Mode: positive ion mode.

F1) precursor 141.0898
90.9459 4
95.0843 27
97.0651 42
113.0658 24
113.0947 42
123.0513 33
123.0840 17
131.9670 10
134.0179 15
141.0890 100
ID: Losses from the precursor: CO to 113.0947, CH2O2 to 95.0843. Retention time: 1.7 min.

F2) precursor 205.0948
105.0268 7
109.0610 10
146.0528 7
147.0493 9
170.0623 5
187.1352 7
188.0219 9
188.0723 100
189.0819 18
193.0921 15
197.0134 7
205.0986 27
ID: C11H13N2O2+; most likely C11H12N2O2 as [M+H]+. No structure assigned. A better scan would help confirm this. Confidence 0.78. Retention time: 1.2 min.
Annotated peaks: 188.0723 = C11H10NO2+ loss of NH3; 205.0986 = precursor
Candidates for C11H12N2O2 [M+H]+, with the chance of each: 2-(1H-indol-3-ylmethylamino)acetic acid, O=C(O)CNCc1c[nH]c2ccccc12 (0.16); something else (0.84)

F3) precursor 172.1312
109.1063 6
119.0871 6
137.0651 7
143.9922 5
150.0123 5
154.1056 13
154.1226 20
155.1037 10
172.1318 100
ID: [M+H]+ of C9H17NO2; best candidate, uncertain: gabapentin, NCC1(CC(=O)O)CCCCC1. Retention time: 1.5 min.

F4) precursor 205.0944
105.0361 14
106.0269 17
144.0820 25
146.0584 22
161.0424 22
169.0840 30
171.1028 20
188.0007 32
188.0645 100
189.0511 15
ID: Tentative composition C11H13N2O2+. A better scan would help confirm this. Retention time: 1.2 min.

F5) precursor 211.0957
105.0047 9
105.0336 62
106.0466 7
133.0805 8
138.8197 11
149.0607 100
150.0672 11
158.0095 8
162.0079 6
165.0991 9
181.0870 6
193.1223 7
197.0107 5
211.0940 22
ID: Likely 2-(2-Hydroxyethoxy)ethyl benzoate, O=C(OCCOCCO)c1ccccc1 (C11H14O4, [M+H]+). Likely class: Benzene and substituted derivatives. A better scan would help confirm this. Confidence 0.77. Retention time: 1.5 min.
Annotated peaks: 105.0336 = C7H5O+ benzoyl; 149.0607 = C9H9O2+ (piece *CCOC(=O)c1ccccc1); 181.0870 = C10H13O3+ loss of CH2O
Candidates for C11H14O4 [M+H]+, with the chance of each: 2-(2-Hydroxyethoxy)ethyl benzoate, O=C(OCCOCCO)c1ccccc1 (0.77); something else (0.23)

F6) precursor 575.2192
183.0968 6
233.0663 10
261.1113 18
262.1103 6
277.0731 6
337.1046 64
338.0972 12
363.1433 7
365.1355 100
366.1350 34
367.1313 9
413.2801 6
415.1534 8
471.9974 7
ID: C31H36NaO9+; most likely C31H36O9 as [M+Na]+. No structure assigned. A better scan would help confirm this. Confidence 0.74. Retention time: 1.6 min.
Annotated peaks: 233.0663 = C9H13O7+; 277.0731 = C14H13O6+; 367.1313 = C23H20NaO3+

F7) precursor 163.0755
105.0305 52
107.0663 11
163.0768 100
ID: The ion is C10H11O2+. A better scan would help confirm this. Retention time: 1.4 min.

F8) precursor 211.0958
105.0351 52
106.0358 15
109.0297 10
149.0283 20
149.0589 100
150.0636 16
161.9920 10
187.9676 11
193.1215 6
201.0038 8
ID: Likely 2-(2-Hydroxyethoxy)ethyl benzoate, O=C(OCCOCCO)c1ccccc1 (C11H14O4, [M+H]+). Likely class: Benzene and substituted derivatives. A better scan would help confirm this. Confidence 0.77. Retention time: 1.5 min.
Annotated peaks: 105.0351 = C7H5O+ benzoyl; 109.0297 = C6H5O2+; 149.0589 = C9H9O2+ (piece *CCOC(=O)c1ccccc1)
Candidates for C11H14O4 [M+H]+, with the chance of each: 2-(2-Hydroxyethoxy)ethyl benzoate, O=C(OCCOCCO)c1ccccc1 (0.77); something else (0.23)

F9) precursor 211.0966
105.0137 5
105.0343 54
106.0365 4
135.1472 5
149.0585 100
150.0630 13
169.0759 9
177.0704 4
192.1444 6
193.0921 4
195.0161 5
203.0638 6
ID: Likely 2-(2-Hydroxyethoxy)ethyl benzoate, O=C(OCCOCCO)c1ccccc1 (C11H14O4, [M+H]+). Likely class: Benzene and substituted derivatives. A better scan would help confirm this. Confidence 0.75. Retention time: 1.9 min.
Annotated peaks: 105.0343 = C7H5O+ benzoyl; 149.0585 = C9H9O2+ (piece *CCOC(=O)c1ccccc1)
Candidates for C11H14O4 [M+H]+, with the chance of each: 2-(2-Hydroxyethoxy)ethyl benzoate, O=C(OCCOCCO)c1ccccc1 (0.75); something else (0.25)

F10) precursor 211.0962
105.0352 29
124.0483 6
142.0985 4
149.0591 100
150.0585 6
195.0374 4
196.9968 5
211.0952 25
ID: Likely 2-(2-Hydroxyethoxy)ethyl benzoate, O=C(OCCOCCO)c1ccccc1 (C11H14O4, [M+H]+). Likely class: Benzene and substituted derivatives. Confidence 0.74. Retention time: 1.2 min.
Annotated peaks: 105.0352 = C7H5O+ benzoyl; 149.0591 = C9H9O2+ (piece *CCOC(=O)c1ccccc1); 211.0952 = precursor
Candidates for C11H14O4 [M+H]+, with the chance of each: 2-(2-Hydroxyethoxy)ethyl benzoate, O=C(OCCOCCO)c1ccccc1 (0.74); something else (0.26)

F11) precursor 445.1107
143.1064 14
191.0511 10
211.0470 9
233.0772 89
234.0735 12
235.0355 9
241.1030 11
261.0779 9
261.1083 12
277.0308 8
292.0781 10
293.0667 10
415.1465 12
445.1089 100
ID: C20H22NaO10+; most likely C20H22O10 as [M+Na]+. No structure assigned. This ion alone may not settle the call. Confidence 0.82. Retention time: 1.9 min.
Annotated peaks: 143.1064 = C8H15O2+; 211.0470 = C6H11O8+; 233.0772 = C11H14NaO4+; 235.0355 = C13H8NaO3+; 261.0779 = C14H13O5+; 261.1083 = C13H18NaO4+; 277.0308 = C11H10NaO7+; 445.1089 = precursor

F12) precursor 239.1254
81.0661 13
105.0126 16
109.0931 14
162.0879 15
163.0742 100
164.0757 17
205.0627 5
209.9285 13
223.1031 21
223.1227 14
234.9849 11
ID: The ion is C13H19O4+. A better scan would help confirm this. Retention time: 1.1 min.

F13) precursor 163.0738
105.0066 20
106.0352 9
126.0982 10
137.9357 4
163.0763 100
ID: The ion is C10H11O2+. A better scan would help confirm this. Retention time: 1.5 min.

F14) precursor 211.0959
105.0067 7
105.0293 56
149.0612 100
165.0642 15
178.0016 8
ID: [M+H]+ of C11H14O4; best candidate, uncertain: 2-(2-Hydroxyethoxy)ethyl benzoate, O=C(OCCOCCO)c1ccccc1. Confidence 0.56. Retention time: 1.4 min.
Annotated peaks: 149.0612 = C9H9O2+ loss of C2H6O2
Candidates for C11H14O4 [M+H]+, with the chance of each: 2-(2-Hydroxyethoxy)ethyl benzoate, O=C(OCCOCCO)c1ccccc1 (0.56); 2-(methoxymethoxy)ethyl benzoate, COCOCCOC(=O)c1ccccc1 (0.09); something else (0.35)

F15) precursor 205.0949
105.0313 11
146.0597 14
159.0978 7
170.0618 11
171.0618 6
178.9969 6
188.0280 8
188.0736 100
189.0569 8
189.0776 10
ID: The ion is C11H13N2O2+. A better scan would help confirm this. Some main peaks are unassigned, so the spectrum may be mixed. Retention time: 1.3 min.

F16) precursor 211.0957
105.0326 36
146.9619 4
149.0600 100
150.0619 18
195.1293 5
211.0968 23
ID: Likely 2-(2-Hydroxyethoxy)ethyl benzoate, O=C(OCCOCCO)c1ccccc1 (C11H14O4, [M+H]+). Likely class: Benzene and substituted derivatives. Confidence 0.75. Retention time: 1.2 min.
Annotated peaks: 105.0326 = C7H5O+ benzoyl; 149.0600 = C9H9O2+ (piece *CCOC(=O)c1ccccc1); 211.0968 = precursor
Candidates for C11H14O4 [M+H]+, with the chance of each: 2-(2-Hydroxyethoxy)ethyl benzoate, O=C(OCCOCCO)c1ccccc1 (0.75); something else (0.25)

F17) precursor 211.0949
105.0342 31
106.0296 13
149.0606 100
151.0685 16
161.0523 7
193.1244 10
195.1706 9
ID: Likely 2-(2-Hydroxyethoxy)ethyl benzoate, O=C(OCCOCCO)c1ccccc1 (C11H14O4, [M+H]+). Likely class: Benzene and substituted derivatives. A better scan would help confirm this. Confidence 0.77. Retention time: 1.3 min.
Annotated peaks: 105.0342 = C7H5O+ benzoyl; 149.0606 = C9H9O2+ (piece *CCOC(=O)c1ccccc1)
Candidates for C11H14O4 [M+H]+, with the chance of each: 2-(2-Hydroxyethoxy)ethyl benzoate, O=C(OCCOCCO)c1ccccc1 (0.77); something else (0.23)

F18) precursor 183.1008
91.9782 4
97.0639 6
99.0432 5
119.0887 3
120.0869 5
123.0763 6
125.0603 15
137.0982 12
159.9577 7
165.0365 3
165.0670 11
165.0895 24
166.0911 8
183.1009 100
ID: C10H15O3+; most likely C10H14O3 as [M+H]+. No structure assigned. Retention time: 2.0 min.

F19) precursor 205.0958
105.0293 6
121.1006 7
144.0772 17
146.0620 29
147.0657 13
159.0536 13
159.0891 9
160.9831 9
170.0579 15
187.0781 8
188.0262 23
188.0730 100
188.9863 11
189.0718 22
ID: The ion is C11H13N2O2+. A better scan would help confirm this. Retention time: 1.4 min.

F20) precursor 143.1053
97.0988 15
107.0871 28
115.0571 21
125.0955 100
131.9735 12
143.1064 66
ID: C8H15O2+; most likely C8H14O2 as [M+H]+. No structure assigned. Confidence 0.86. Retention time: 1.6 min.
Annotated peaks: 107.0871 = C8H11+ loss of 2 H2O; 125.0955 = C8H13O+ loss of H2O; 143.1064 = precursor
Candidates for C8H14O2 [M+H]+, with the chance of each: gamma-Octanolactone, CCCCC1CCC(=O)O1 (0.10); something else (0.90)

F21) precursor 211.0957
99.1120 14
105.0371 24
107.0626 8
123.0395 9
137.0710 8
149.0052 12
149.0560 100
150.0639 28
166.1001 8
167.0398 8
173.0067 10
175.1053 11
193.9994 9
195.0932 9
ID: The ion is C11H15O4+. A better scan would help confirm this. Some main peaks are unassigned, so the spectrum may be mixed. Retention time: 1.8 min.

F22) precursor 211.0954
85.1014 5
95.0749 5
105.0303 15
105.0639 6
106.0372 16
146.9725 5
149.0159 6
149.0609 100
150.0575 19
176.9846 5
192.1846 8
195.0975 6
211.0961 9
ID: Likely 2-(2-Hydroxyethoxy)ethyl benzoate, O=C(OCCOCCO)c1ccccc1 (C11H14O4, [M+H]+). A better scan would help confirm this. Confidence 0.71. Retention time: 1.9 min.
Annotated peaks: 149.0609 = C9H9O2+ (piece *CCOC(=O)c1ccccc1); 211.0961 = precursor
Candidates for C11H14O4 [M+H]+, with the chance of each: 2-(2-Hydroxyethoxy)ethyl benzoate, O=C(OCCOCCO)c1ccccc1 (0.71); something else (0.29)

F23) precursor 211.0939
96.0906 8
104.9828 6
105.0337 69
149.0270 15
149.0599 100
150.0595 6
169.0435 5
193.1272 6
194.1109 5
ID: Likely 2-(2-Hydroxyethoxy)ethyl benzoate, O=C(OCCOCCO)c1ccccc1 (C11H14O4, [M+H]+). A better scan would help confirm this. Confidence 0.74. Retention time: 1.5 min.
Annotated peaks: 105.0337 = C7H5O+ benzoyl; 149.0599 = C9H9O2+ (piece *CCOC(=O)c1ccccc1)
Candidates for C11H14O4 [M+H]+, with the chance of each: 2-(2-Hydroxyethoxy)ethyl benzoate, O=C(OCCOCCO)c1ccccc1 (0.74); something else (0.26)

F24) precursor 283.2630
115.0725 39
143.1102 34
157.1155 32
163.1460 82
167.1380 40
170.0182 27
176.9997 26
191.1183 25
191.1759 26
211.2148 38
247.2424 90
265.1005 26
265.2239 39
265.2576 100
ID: Losses from the precursor: 2 H2O to 247.2424. Retention time: 1.5 min.

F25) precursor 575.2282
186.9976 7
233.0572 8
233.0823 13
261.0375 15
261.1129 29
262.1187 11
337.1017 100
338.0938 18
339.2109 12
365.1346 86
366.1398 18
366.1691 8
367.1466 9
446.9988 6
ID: C31H36NaO9+; most likely C31H36O9 as [M+Na]+. No structure assigned. Confidence 0.74. Retention time: 1.6 min.
Annotated peaks: 233.0823 = C13H13O4+; 261.1129 = C15H17O4+; 337.1017 = C18H18NaO5+

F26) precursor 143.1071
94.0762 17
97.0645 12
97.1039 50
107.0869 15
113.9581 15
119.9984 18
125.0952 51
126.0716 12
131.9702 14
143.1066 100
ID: Tentative composition C8H15O2+. Retention time: 1.3 min.

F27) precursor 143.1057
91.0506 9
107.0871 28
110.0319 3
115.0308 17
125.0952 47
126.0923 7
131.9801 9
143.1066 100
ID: C8H15O2+; most likely C8H14O2 as [M+H]+. No structure assigned. A better scan would help confirm this. Confidence 0.90. Retention time: 1.3 min.
Annotated peaks: 107.0871 = C8H11+ loss of 2 H2O; 125.0952 = C8H13O+ loss of H2O; 143.1066 = precursor
Candidates for C8H14O2 [M+H]+, with the chance of each: gamma-Octanolactone, CCCCC1CCC(=O)O1 (0.29); 1-methylcyclohept-5-ene-1,3-diol, CC1(O)CC=CCC(O)C1 (0.04); 4-hydroxy-2,3-dimethylcyclohexan-1-one, CC1C(=O)CCC(O)C1C (0.04); something else (0.63)

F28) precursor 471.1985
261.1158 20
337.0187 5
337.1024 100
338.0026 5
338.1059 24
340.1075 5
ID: C24H32NaO8+; most likely C24H32O8 as [M+Na]+. No structure assigned. A better scan would help confirm this. Confidence 0.75. Retention time: 1.0 min.
Annotated peaks: 337.1024 = C18H18NaO5+

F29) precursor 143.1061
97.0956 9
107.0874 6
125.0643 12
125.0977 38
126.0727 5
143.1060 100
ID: C8H15O2+; most likely C8H14O2 as [M+H]+. No structure assigned. A better scan would help confirm this. Confidence 0.88. Retention time: 1.4 min.
Annotated peaks: 125.0977 = C8H13O+ loss of H2O; 143.1060 = precursor
Candidates for C8H14O2 [M+H]+, with the chance of each: gamma-Octanolactone, CCCCC1CCC(=O)O1 (0.21); Cyclohexyl acetate, CC(=O)OC1CCCCC1 (0.14); hex-2-enyl acetate, CCCC=CCOC(C)=O (0.07); Octane-2,3-dione, CCCCCC(=O)C(C)=O (0.07); something else (0.51)

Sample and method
Sample origin: Homo sapiens
Acquired on: maXis
Run details: clinical group: deceased; extract: 80% methanol; material: skin swab; method: reverse phase C18, positive ESI, maXis II; treatment: decomposition of donor body outdoors
Data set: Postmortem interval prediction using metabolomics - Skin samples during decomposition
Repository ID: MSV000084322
